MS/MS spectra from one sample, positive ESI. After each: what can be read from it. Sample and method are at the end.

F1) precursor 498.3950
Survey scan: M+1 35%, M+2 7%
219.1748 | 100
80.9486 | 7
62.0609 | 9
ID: Tentative composition C32H52NO3+. Likely class: Benzene and substituted derivatives. Eluted at 64 s. Energy setting: 27.5.
Fragment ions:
- 62.0609 = C2H8NO+
- 219.1748 = C15H23O+

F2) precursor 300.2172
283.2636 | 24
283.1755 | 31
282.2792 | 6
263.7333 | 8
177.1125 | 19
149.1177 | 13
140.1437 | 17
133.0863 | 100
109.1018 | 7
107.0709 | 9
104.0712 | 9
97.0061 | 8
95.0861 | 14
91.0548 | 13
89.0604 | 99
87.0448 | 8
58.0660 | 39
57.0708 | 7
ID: Tentative composition C16H30NO4+. The spectrum may be mixed. Eluted at 64 s. Energy setting: 27.5.
Fragment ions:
- 57.0708 = C4H9+
- 87.0448 = C4H7O2+
- 91.0548 = C7H7+
- 95.0861 = C7H11+
- 107.0709 = C4H11O3+
- 109.1018 = C8H13+
- 149.1177 = C7H17O3+

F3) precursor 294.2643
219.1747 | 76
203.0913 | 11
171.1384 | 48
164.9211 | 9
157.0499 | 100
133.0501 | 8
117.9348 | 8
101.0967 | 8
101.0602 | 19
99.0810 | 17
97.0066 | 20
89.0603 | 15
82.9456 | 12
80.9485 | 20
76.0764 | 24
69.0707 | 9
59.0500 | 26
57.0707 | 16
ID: Tentative composition C15H36NO4+. The spectrum may be mixed. Eluted at 64 s. Energy setting: 27.5.

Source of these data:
Source: Homo sapiens
Instrument: Thermo Q Exactive Orbitrap
Extract: hexane phase
Time: day 0
Treatment: adipogenic differentiation cocktail
Method: hexane phase; reversed phase C18; positive mode
Material: Adipocyte spheroids
Strain: TERT-hWA
Data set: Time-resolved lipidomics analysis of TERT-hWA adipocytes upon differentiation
